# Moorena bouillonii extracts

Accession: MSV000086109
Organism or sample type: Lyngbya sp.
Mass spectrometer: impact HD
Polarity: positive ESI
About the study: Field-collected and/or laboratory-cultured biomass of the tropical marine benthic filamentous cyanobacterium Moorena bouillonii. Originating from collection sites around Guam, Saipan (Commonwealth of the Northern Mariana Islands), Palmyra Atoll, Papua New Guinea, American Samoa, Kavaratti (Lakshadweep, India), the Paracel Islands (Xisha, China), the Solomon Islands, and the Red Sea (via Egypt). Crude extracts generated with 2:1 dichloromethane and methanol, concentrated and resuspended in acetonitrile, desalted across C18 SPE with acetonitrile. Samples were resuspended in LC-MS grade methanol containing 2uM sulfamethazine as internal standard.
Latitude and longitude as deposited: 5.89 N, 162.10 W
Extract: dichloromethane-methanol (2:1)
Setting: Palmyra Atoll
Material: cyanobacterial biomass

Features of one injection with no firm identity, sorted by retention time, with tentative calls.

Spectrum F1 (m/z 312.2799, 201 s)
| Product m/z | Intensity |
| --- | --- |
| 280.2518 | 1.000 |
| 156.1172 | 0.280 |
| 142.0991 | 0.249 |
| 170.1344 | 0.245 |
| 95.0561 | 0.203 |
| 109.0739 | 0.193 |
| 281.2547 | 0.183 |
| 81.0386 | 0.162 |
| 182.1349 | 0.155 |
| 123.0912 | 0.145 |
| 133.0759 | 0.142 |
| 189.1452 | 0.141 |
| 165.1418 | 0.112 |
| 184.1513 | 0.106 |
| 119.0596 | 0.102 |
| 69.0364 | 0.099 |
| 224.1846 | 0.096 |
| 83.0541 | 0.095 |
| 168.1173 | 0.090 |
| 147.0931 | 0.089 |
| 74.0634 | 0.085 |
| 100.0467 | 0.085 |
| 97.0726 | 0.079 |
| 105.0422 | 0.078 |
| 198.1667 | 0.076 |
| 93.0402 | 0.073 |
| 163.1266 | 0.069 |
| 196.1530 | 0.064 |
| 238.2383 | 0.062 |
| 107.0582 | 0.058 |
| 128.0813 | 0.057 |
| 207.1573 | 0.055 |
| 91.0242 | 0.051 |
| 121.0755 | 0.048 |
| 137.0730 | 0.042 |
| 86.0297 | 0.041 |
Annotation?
No formula scored well. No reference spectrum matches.

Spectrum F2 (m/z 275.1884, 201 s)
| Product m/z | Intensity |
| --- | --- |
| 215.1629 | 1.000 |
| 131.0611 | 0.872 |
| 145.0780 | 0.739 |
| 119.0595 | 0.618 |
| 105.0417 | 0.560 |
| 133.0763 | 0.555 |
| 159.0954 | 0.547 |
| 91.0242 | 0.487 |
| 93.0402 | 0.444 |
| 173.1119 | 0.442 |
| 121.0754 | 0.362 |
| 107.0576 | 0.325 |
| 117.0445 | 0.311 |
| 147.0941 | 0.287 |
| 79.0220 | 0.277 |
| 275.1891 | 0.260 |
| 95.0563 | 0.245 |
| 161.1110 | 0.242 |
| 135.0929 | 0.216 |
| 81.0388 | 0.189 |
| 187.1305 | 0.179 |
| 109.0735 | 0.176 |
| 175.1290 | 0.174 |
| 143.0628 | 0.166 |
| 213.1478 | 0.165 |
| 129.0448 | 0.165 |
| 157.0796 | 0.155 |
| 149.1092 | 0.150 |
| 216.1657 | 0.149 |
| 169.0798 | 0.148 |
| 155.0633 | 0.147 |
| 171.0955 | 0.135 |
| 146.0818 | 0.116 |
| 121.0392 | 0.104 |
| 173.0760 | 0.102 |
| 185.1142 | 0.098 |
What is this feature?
By mass alone: 133.0763 C8H9N2+, 129.0448 C8H5N2+, 117.0445 C7H5N2+. No formula scored well. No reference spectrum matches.

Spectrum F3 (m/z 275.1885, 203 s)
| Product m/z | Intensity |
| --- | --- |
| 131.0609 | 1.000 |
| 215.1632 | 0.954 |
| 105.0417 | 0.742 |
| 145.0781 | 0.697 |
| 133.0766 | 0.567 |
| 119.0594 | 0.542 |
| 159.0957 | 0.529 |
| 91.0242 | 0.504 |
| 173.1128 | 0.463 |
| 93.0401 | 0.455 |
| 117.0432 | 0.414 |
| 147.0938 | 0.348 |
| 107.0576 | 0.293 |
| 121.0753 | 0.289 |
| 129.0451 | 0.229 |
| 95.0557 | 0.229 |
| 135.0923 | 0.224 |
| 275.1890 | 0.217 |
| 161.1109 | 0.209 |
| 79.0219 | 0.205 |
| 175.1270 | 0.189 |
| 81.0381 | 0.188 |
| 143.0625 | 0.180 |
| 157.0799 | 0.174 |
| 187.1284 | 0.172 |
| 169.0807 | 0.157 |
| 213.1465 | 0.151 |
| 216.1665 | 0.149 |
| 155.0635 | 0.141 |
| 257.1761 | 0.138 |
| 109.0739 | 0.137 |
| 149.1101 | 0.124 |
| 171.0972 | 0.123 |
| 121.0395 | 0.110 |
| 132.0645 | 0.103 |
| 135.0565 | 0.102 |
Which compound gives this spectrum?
By mass alone: 133.0766 C8H9N2+, 131.0609 C8H7N2+, 129.0451 C8H5N2+. No formula scored well. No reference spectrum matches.

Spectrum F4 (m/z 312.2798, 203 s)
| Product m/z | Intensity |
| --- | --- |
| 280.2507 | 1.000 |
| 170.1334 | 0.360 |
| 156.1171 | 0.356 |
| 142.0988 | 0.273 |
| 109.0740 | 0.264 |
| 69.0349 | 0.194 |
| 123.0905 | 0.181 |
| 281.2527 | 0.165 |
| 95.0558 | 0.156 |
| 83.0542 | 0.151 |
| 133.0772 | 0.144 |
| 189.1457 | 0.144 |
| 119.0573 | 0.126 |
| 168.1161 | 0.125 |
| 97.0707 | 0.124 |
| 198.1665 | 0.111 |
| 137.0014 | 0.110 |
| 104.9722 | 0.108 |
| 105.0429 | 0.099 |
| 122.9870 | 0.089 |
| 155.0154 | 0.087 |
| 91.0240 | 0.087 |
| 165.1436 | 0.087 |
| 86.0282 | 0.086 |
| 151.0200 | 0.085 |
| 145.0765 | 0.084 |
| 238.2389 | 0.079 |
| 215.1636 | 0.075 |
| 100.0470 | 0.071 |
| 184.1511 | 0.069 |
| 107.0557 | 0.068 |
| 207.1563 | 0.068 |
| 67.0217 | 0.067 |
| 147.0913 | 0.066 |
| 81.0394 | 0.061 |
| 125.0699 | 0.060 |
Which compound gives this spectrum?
No formula scored well. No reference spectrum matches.

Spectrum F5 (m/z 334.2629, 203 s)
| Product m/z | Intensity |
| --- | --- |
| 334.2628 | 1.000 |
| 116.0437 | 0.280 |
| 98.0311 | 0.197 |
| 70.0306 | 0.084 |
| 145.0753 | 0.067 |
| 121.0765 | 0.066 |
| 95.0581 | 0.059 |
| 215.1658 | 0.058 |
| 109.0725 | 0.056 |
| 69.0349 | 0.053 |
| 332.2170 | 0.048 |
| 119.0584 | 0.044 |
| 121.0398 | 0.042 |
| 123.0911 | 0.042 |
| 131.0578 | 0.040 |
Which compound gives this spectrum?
By mass alone: 123.0911 C7H11N2+, 121.0765 C7H9N2+. No formula scored well. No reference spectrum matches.

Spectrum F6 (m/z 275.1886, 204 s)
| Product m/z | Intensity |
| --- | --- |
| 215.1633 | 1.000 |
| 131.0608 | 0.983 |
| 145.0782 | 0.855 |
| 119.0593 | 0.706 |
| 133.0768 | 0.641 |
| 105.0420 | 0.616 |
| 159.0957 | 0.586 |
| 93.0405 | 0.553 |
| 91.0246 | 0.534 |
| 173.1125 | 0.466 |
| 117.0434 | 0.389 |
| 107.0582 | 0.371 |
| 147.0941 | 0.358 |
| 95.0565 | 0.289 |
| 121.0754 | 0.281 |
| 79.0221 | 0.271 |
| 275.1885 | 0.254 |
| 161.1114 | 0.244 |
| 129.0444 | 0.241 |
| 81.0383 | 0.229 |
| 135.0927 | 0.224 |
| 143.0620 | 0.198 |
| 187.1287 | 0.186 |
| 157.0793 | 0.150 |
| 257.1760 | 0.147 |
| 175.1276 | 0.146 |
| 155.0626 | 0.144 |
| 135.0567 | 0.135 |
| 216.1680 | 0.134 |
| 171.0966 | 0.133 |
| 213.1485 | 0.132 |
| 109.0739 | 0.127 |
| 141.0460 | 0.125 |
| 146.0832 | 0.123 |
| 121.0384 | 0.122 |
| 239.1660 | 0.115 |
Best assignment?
Losses from the precursor: 2 H2O to 239.1660. By mass alone: 131.0608 C8H7N2+. No formula scored well. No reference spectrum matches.

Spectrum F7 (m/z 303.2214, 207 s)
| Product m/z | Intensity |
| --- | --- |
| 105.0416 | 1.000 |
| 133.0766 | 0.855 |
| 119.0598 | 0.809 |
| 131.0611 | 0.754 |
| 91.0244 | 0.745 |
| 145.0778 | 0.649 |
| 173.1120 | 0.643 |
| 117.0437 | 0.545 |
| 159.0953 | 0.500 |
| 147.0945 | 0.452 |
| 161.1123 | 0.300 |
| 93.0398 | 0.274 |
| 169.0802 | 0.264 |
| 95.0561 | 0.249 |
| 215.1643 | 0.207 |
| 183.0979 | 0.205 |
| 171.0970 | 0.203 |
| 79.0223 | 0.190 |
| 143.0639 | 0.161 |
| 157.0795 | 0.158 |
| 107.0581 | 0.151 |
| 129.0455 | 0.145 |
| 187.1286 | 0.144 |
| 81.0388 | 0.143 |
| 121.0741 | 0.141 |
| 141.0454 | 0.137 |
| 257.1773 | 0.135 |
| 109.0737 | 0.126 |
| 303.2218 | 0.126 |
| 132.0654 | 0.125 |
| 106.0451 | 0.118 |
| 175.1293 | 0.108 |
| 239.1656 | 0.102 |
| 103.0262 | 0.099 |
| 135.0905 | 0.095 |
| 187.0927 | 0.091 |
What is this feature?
No formula scored well. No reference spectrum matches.

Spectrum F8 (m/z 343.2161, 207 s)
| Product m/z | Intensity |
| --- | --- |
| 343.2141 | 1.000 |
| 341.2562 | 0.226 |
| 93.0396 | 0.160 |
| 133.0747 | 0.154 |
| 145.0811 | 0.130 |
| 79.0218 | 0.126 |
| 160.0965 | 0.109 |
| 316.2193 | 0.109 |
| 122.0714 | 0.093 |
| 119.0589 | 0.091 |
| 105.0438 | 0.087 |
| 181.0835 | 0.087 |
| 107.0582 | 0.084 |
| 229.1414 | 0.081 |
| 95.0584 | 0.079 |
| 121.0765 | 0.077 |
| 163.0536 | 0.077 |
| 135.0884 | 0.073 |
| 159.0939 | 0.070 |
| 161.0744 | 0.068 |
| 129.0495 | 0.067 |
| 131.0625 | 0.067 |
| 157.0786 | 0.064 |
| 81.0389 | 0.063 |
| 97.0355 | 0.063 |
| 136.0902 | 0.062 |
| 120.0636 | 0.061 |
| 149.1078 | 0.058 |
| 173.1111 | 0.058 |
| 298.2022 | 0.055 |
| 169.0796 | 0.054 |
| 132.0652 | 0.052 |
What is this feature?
By mass alone: 149.1078 C9H13N2+, 132.0652 C5H10NO3+, 122.0714 C6H8N3+, 121.0765 C7H9N2+. No formula scored well. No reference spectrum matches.

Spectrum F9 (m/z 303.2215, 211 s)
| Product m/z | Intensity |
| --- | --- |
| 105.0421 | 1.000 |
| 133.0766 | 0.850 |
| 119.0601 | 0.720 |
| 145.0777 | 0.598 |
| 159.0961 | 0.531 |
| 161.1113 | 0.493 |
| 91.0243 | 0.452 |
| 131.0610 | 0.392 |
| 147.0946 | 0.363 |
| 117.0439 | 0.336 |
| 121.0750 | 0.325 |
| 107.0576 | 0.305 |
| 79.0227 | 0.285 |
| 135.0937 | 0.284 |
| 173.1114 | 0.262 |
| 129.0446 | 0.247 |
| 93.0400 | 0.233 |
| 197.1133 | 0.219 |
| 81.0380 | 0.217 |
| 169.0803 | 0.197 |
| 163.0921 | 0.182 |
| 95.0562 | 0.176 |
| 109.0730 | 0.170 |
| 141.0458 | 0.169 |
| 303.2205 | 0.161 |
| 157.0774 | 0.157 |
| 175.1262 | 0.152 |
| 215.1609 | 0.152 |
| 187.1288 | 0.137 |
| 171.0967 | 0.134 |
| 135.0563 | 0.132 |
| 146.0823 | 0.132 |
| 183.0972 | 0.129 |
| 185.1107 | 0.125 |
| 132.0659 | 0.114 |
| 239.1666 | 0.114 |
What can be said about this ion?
No formula scored well. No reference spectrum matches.

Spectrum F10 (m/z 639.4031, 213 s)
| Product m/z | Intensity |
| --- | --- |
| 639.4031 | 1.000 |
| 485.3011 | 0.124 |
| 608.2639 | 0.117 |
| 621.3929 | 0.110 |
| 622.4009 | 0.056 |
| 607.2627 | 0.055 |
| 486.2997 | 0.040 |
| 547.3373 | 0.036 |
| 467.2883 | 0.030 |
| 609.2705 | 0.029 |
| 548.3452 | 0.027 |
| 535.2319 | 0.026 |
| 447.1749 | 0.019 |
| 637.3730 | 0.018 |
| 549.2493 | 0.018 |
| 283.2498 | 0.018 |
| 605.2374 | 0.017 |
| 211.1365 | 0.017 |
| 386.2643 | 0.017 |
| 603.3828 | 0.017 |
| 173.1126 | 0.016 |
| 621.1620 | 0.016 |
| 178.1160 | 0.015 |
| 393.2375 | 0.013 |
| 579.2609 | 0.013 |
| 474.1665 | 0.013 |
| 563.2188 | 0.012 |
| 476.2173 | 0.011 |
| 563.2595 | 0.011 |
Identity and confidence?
Ion formula C40H56NaO5+; adduct and structure open. This scan alone may not settle the call.

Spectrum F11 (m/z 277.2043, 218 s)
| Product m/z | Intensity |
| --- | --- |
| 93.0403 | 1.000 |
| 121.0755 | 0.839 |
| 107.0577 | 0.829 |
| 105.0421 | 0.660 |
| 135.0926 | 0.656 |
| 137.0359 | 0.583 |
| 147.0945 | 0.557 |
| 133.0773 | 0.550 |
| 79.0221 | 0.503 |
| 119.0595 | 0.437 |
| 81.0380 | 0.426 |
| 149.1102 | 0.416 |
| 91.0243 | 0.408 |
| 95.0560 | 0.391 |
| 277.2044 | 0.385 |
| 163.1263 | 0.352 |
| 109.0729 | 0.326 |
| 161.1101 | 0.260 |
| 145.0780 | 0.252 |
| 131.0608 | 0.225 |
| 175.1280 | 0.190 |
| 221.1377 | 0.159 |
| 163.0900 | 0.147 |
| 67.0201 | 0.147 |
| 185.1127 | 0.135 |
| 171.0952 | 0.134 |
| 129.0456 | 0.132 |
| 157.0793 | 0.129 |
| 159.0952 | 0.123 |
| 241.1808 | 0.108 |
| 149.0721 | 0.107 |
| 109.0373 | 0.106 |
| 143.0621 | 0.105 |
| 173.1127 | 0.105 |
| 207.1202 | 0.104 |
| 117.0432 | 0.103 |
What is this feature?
By mass alone: 131.0608 C8H7N2+. No formula scored well. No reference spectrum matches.

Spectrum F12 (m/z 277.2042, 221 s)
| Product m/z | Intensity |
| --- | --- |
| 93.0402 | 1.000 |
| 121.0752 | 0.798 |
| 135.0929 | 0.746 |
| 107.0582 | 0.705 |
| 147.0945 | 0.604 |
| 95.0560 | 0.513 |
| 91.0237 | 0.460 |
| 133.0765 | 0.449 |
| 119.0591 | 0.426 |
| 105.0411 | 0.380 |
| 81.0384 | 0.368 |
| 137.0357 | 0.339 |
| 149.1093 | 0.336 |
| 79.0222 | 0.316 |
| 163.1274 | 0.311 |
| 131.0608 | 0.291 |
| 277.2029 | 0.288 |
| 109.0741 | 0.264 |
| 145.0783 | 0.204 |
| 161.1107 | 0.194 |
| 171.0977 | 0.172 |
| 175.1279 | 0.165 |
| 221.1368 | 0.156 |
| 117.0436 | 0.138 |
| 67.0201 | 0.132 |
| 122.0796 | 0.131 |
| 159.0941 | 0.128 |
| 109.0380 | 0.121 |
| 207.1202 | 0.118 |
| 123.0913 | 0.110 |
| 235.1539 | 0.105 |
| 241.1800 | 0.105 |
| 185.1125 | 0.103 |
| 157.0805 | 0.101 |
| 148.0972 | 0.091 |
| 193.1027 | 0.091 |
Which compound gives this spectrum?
By mass alone: 133.0765 C8H9N2+, 131.0608 C8H7N2+. No formula scored well. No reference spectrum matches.

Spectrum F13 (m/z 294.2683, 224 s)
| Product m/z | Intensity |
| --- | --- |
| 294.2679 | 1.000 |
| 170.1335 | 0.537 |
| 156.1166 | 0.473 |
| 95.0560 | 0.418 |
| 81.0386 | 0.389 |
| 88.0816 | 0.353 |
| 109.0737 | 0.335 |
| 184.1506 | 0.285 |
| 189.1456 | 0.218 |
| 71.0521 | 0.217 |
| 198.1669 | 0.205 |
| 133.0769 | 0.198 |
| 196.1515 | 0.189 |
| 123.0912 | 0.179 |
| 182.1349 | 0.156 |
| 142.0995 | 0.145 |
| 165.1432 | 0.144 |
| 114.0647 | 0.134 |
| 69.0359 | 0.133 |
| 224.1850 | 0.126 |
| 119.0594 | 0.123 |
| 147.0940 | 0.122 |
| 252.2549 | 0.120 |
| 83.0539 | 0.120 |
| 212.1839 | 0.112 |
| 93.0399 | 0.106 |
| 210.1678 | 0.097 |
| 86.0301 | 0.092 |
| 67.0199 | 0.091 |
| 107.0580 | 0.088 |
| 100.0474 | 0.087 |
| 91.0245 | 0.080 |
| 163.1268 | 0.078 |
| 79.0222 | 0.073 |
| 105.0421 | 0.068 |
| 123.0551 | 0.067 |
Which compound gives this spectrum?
No formula scored well. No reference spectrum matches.

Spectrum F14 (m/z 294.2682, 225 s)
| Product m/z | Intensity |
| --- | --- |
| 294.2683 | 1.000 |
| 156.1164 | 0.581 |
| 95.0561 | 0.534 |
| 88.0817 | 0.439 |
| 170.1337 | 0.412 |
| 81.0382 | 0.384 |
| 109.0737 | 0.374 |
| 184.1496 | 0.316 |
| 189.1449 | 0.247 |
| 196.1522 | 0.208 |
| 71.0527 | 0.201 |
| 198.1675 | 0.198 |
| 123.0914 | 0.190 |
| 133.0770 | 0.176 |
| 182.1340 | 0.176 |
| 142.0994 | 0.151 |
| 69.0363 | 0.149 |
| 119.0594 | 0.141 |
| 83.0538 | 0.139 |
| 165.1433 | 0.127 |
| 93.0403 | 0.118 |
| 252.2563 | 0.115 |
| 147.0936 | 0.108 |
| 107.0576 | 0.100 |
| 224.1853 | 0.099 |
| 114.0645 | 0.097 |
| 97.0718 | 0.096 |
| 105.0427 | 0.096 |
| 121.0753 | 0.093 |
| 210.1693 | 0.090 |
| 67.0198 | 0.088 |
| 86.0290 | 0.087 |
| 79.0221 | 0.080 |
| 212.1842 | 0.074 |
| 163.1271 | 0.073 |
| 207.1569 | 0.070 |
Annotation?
Losses from the precursor: C2H2O to 252.2563. No formula scored well. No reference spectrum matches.

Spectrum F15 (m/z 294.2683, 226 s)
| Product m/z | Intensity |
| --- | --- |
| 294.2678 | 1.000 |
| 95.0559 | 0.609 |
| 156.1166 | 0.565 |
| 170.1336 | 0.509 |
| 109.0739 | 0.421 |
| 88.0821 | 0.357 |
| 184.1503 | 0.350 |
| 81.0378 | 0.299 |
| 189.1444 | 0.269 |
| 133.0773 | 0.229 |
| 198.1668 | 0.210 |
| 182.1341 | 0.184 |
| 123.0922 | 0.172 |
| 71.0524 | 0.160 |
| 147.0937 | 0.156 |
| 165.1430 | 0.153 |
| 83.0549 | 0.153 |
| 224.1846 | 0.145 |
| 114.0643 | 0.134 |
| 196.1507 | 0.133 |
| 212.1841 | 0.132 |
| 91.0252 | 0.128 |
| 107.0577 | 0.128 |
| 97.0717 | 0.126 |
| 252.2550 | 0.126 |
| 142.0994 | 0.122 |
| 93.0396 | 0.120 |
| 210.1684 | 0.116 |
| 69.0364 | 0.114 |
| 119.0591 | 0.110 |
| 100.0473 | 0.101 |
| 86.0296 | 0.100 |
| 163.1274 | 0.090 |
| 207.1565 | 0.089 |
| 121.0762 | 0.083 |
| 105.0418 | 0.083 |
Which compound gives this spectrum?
No formula scored well. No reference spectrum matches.
